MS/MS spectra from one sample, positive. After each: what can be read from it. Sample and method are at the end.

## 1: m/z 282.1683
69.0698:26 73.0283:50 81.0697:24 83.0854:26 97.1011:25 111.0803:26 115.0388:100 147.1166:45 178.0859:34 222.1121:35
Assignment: Small ions: 115.0388 C5H7O3+, 111.0803 C7H11O+, 97.1011 C7H13+, 83.0854 C6H11+, 81.0697 C6H9+, 73.0283 C3H5O2+, 69.0698 C5H9+. tR 203 s.

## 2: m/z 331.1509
69.0698:2[C5H9+] 88.0755:2 95.0490:2[C6H7O+] 109.1010:3[C8H13+] 141.0545:1[C7H9O3+ (C10H15NaO2 lost)] 301.1403:15[C16H22NaO4+ (CH2O lost)] 313.1405:27[C17H22NaO4+ (H2O lost)] 313.2150:2 314.1437:3 331.1509:100[C17H24NaO5+ (precursor)]
Assignment: C17H24NaO5+; most likely C17H24O5 as [M+Na]+. No structure assigned. (p = 0.71). tR 197 s.

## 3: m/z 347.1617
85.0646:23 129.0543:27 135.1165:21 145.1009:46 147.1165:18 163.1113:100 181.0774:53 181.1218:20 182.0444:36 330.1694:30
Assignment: Small ions: 163.1113 C11H15O+, 145.1009 C11H13+, 135.1165 C10H15+, 129.0543 C6H9O3+, 85.0646 C5H9O+. tR 204 s.

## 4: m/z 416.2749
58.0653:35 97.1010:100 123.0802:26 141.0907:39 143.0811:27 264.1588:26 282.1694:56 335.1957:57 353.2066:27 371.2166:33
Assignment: Ranked ion formulas (unconfirmed): C20H38N3O6+ (91% of fragment height). Precursor loses C2H7N to 371.2166. Small ions: 143.0811 C6H11N2O2+, 141.0907 C8H13O2+, 123.0802 C8H11O+, 97.1010 C7H13+, 58.0653 C3H8N+. tR 192 s.

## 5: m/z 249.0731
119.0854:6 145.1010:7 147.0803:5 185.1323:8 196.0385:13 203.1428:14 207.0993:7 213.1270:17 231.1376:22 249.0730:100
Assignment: Composition C11H14NaO5+; not identified further. A better scan would help confirm this. tR 196 s.

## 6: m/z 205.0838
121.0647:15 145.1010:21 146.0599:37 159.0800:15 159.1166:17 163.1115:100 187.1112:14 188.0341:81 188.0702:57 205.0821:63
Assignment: Ion formula probably C10H14NaO3+. A better scan would help confirm this. Much of the strong signal is not assigned to this ion. tR 186 s.

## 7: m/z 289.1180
74.0235:5[C2H4NO2+] 95.0854:7[C7H11+ (C8H6N2O4 lost)] 113.0595:4 139.0725:3 164.0701:4 170.0597:100[C11H8NO+ (C4H9NO3 lost)] 171.0634:6 216.1015:67[C13H14NO2+ (C2H3NO2 lost)] 217.1046:5 271.0596:5
Assignment: [M+H]+ of C15H16N2O4; a weak lead is CCOC(=O)C1NC(C(=O)O)Cc2c1[nH]c1ccccc21 or something close to it. Class: Harmala alkaloids. (p = 0.50). tR 193 s.
Ranked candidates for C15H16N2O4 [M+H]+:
- 0.35 CCOC(=O)C1NC(C(=O)O)Cc2c1[nH]c1ccccc21
- 0.03 O=C(O)CCC1NC(C(=O)O)Cc2c1[nH]c1ccccc21
- 0.62 other

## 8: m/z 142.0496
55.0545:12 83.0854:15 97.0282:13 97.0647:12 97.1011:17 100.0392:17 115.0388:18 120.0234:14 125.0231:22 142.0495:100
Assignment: Composition C6H8NO3+; not identified further. A better scan would help confirm this. tR 196 s.

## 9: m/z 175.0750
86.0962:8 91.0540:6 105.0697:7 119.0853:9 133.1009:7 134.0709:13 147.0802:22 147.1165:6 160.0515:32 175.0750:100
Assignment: Precursor loses CO to 147.0802. Small ions: 134.0709 C7H8N3+, 119.0853 C9H11+, 105.0697 C8H9+, 91.0540 C7H7+, 86.0962 C5H12N+. Commonly read as 91.0540 (benzyl or tropylium), 86.0962 (leucine or isoleucine immonium), though other structures fit. tR 193 s.

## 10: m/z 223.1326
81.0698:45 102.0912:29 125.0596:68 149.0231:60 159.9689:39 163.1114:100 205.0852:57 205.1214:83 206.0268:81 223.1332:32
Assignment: Precursor loses H2O to 205.1214, C2H4O2 to 163.1114. Small ions: 163.1114 C11H15O+, 125.0596 C7H9O2+, 102.0912 C5H12NO+, 81.0698 C6H9+. tR 186 s.

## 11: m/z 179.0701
105.0697:11[C8H9+ (C2H2O3 lost)] 119.0490:10[C8H7O+ (C2H4O2 lost)] 120.0442:61 121.0646:10[C8H9O+ (C2H2O2 lost)] 133.0646:51[C9H9O+ (CH2O2 lost)] 133.1009:7 138.0547:10 149.0594:100[C9H9O2+ (CH2O lost)] 161.0593:12[C10H9O2+ (H2O lost)] 179.0693:15[C10H11O3+ (precursor)]
Assignment: C10H11O3+; most likely C10H10O3 as [M+H]+. No structure assigned. (p = 0.86). tR 198 s.

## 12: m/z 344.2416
72.0807:19[C4H10N+] 86.0963:58[C5H12N+] 95.0490:25[C6H7O+] 109.1010:24[C8H13+] 123.0439:20[C7H7O2+] 185.1646:33 213.1593:17 244.1539:47[C12H22NO4+ (C6H12O lost)] 313.1176:20 344.2427:100[C18H34NO5+ (precursor)]
Assignment: C18H34NO5+; most likely C18H33NO5 as [M+H]+. No structure assigned. A better scan would help confirm this. (p = 0.82). tR 192 s.
Ranked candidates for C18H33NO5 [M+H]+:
- 0.06 CC(C)OC(=O)CCC(=O)OCCN1C(C)(C)CC(O)CC1(C)C (in silico)
- 0.05 COC(C)C(=O)CCC(=O)OCCN1C(C)(C)CC(O)CC1(C)C
- 0.03 CCCOC(=O)CCC(=O)OCCN1C(C)(C)CC(O)CC1(C)C (in silico)
- 0.86 other

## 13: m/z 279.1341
73.0283:13[C3H5O2+] 81.0698:12[C6H9+ (C8H10N2O4 lost)] 98.0963:12[C6H12N+ (C8H7NO4 lost)] 115.0388:28[C5H7O3+ (C9H12N2O lost)] 145.1009:12[C11H13+ (C3H6N2O4 lost)] 148.0390:41[C8H6NO2+ (C6H13NO2 lost)] 149.0707:16[C8H9N2O+ (C6H10O3 lost)] 205.1333:100[C12H17N2O+ (C2H2O3 lost)] 233.1283:84[C13H17N2O2+ (CH2O2 lost)] 261.1479:23
Assignment: Ion formula probably C14H19N2O4+. (p = 0.69). tR 194 s.

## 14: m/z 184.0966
81.0697:18[C6H9+ (C3H5NO3 lost)] 93.0697:11[C7H9+ (C2H5NO3 lost)] 121.1010:47 125.0595:34[C7H9O2+ (C2H5NO lost)] 139.0751:41[C8H11O2+ (CH3NO lost)] 149.0958:15 166.0857:10[C9H12NO2+ (H2O lost)] 167.0700:23[C9H11O3+ (NH3 lost)] 167.1063:28 184.0965:100[C9H14NO3+ (precursor)]
Assignment: C9H14NO3+; most likely C9H13NO3 as [M+H]+. No structure assigned. (p = 0.91). tR 194 s.
Ranked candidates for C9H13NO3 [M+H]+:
- 0.19 3-Aipta, CC(=O)C1=C(O)C(C(C)C)NC1=O
- 0.81 other

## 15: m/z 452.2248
84.0806:52[C5H10N+] 110.0962:4 123.1166:17[C9H15+] 166.1587:30[C11H20N+] 298.2006:100[C16H28NO4+ (C5H7NaO4 lost)] 299.2039:9 415.1723:3 433.1788:4 435.1942:2 452.2303:31
Assignment: Tentatively COC(=O)CCC(=O)OCCN1C(C)(C)CC(OC(=O)CCC(=O)OC)CC1(C)C (C21H35NO8, [M+Na]+). (p = 0.52). tR 203 s.
Ranked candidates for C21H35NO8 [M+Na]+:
- 0.52 COC(=O)CCC(=O)OCCN1C(C)(C)CC(OC(=O)CCC(=O)OC)CC1(C)C
- 0.48 other

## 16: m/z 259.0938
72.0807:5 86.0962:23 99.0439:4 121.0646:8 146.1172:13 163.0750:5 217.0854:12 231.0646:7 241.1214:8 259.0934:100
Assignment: Small ions: 121.0646 C8H9O+, 99.0439 C5H7O2+, 86.0962 C5H12N+, 72.0807 C4H10N+. Commonly read as 86.0962 (leucine or isoleucine immonium), though other structures fit. tR 203 s.

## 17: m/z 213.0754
57.0701:28[C4H9+ (C6H4O5 lost)] 153.0544:43[C8H9O3+ (C2H4O2 lost)] 171.0802:17 172.0966:47 181.0491:100[C9H9O4+ (CH4O lost)] 185.1320:20 195.0649:39[C10H11O4+ (H2O lost)] 195.1164:16 198.1035:30 213.0750:15[C10H13O5+ (precursor)]
Assignment: C10H13O5+; most likely C10H12O5 as [M+H]+. No structure assigned. (p = 0.80). tR 190 s.

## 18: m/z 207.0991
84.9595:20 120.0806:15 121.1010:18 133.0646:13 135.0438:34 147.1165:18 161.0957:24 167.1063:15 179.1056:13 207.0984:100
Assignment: No annotation. tR 200 s.

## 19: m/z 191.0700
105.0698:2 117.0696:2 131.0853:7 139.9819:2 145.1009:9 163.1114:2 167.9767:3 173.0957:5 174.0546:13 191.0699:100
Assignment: Ion formula probably C11H11O3+. A better scan would help confirm this. tR 190 s.

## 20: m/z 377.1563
86.0962:5 109.1009:2[C8H13+] 120.0805:5 197.0419:2 233.1647:3 287.1247:5[C15H20NaO4+ (C3H6O3 lost)] 331.1515:4[C17H24NaO5+ (CH2O2 lost)] 359.1457:55[C18H24NaO6+ (H2O lost)] 360.1481:8 377.1558:100[C18H26NaO7+ (precursor)]
Assignment: C18H26NaO7+; most likely C18H26O7 as [M+Na]+. No structure assigned. (p = 0.79). tR 202 s.

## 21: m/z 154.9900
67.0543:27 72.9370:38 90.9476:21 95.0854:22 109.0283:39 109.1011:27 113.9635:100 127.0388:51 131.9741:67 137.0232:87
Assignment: Reads as iron adduct ion (FeC4H7N2O+). (p = 0.93). tR 194 s.

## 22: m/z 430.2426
81.0697:9[C6H9+] 84.0806:7[C5H10N+ tetrahydropyridinium (piperidine type)] 99.0438:5[C5H7O2+] 102.0912:8[C5H12NO+] 115.0388:12[C5H7O3+] 123.1166:29[C9H15+] 159.0648:27[C7H11O4+] 216.1226:100[C10H18NO4+] 217.1260:6 430.2425:16[C21H36NO8+ (precursor)]
Assignment: Likely COC(=O)CCC(=O)OCCN1C(C)(C)CC(OC(=O)CCC(=O)OC)CC1(C)C (C21H35NO8, [M+H]+). Class: Carboxylic acids and derivatives. (p = 0.78). tR 200 s.
Ranked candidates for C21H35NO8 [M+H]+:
- 0.78 COC(=O)CCC(=O)OCCN1C(C)(C)CC(OC(=O)CCC(=O)OC)CC1(C)C
- 0.22 other

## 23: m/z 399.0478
58.0653:2[C3H8N+] 86.0965:2[C5H12N+] 111.0438:3[C6H7O2+] 129.0543:2[C6H9O3+] 194.0690:2 303.0289:3[C12H13Cl2N2O3+ (C3H5NaO2 lost)] 331.1506:2 339.0266:40[C13H14Cl2N2NaO3+ (C2H4O2 lost)] 340.0305:3 399.0475:100[C15H18Cl2N2NaO5+ (precursor)]
Assignment: Ion formula probably C15H18Cl2N2NaO5+. This ion alone may not settle the call. (p = 0.69). tR 199 s.

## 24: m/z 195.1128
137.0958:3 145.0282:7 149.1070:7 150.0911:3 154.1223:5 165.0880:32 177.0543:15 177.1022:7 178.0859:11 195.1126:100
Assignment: Ion formula probably C10H15N2O2+. A better scan would help confirm this. tR 184 s.

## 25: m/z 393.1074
158.0598:5[C10H8NO+] 168.0805:5[C12H10N+] 182.0597:14[C12H8NO+] 184.0753:8[C12H10NO+] 212.0701:100[C13H10NO2+ (C8H7NO4 lost)] 213.0764:17 313.0964:6[C20H13N2O2+ (CH4O4 lost)] 331.1068:37[C20H15N2O3+ (CH2O3 lost)] 349.1173:56[C20H17N2O4+ (CO2 lost)] 350.1206:8
Assignment: Ion formula probably C21H17N2O6+. (p = 0.59). tR 189 s.

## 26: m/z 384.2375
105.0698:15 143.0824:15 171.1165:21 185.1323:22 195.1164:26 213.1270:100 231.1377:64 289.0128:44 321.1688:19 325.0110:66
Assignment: Small ions: 171.1165 C13H15+, 105.0698 C8H9+. tR 187 s.

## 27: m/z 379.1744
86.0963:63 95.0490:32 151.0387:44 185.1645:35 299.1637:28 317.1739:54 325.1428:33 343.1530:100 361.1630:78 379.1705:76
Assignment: Precursor loses H2O to 361.1630, 2 H2O to 343.1530, 3 H2O to 325.1428. Small ions: 95.0490 C6H7O+, 86.0963 C5H12N+. Commonly read as 86.0963 (leucine or isoleucine immonium), though other structures fit. tR 201 s.

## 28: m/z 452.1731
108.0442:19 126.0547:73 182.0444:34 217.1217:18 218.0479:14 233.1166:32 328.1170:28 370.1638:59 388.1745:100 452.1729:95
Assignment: Ranked ion formulas (unconfirmed): C22H30NO7S+ (93% of fragment height). Assuming C22H30NO7S+: fragments: 388.1745 C21H26NO6+, 370.1638 C21H24NO5+, 328.1170 C18H18NO5+, 233.1166 C14H17O3+, 218.0479 C8H12NO4S+, 217.1217 C14H17O2+, 182.0444 C8H8NO4+. tR 195 s.

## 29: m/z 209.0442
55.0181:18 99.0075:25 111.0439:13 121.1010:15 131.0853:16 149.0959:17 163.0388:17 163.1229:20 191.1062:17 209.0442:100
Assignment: Precursor loses CH2O2 to 163.0388. Small ions: 111.0439 C6H7O2+, 99.0075 C4H3O3+, 55.0181 C3H3O+. tR 191 s.

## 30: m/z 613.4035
81.0698:6[C6H9+] 84.0806:16[C5H10N+] 116.1068:100[C6H14NO+] 117.1101:3 123.1166:16[C9H15+] 142.1224:5[C8H16NO+] 166.1588:3 216.1227:13[C10H18NO4+] 298.2007:8[C16H28NO4+] 613.4037:22[C32H57N2O9+ (precursor)]
Assignment: Ion formula probably C32H57N2O9+. (p = 0.78). tR 190 s.

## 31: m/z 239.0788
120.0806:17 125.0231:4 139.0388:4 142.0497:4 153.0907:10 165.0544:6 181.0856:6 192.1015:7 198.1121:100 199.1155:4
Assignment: Ion formula probably C12H12N2NaO2+. This ion alone may not settle the call. Much of the strong signal is not assigned to this ion. tR 184 s.

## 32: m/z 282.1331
111.0802:63[C7H11O+ (C7H9NO4 lost)] 133.1009:100 147.1165:59 173.0958:46[C12H13O+ (C2H7NO4 lost)] 175.1115:38[C12H15O+ (C2H5NO4 lost)] 178.0859:95[C10H12NO2+ (C4H8O3 lost)] 193.1220:40[C12H17O2+ (C2H3NO3 lost)] 204.1013:44[C12H14NO2+ (C2H6O3 lost)] 222.1120:81[C12H16NO3+ (C2H4O2 lost)] 263.1636:40
Assignment: Ion formula probably C14H20NO5+. (p = 0.76). tR 192 s.

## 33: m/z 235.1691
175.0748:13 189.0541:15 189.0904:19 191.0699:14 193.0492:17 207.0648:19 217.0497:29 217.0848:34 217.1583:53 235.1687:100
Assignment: Composition C15H23O2+; not identified further. tR 184 s.

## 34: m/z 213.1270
153.0544:5 171.0801:6[C12H11O+ (C3H6 lost)] 172.0968:13 181.0492:11 184.0879:5[C13H12O+•] 185.1320:7[C14H17+ (CO lost)] 195.0649:7 195.1164:5[C15H15+ (H2O lost)] 198.1036:11[C14H14O+•] 213.1270:100[C15H17O+ (precursor)]
Assignment: Ion formula probably C15H17O+. (p = 0.79). tR 191 s.

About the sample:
Species: Alternaria
Acquired on: Q Exactive
Preparation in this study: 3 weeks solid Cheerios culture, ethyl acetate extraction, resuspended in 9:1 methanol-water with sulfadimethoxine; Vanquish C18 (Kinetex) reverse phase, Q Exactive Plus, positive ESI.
This injection: extract: ethyl acetate; material: fungal culture extract; method: C18 reverse phase, positive ESI, Q Exactive; time: 3 weeks
Study: Chemical and Genetic Fungal Diversity
Tags: LCMS, ALTERNARIA
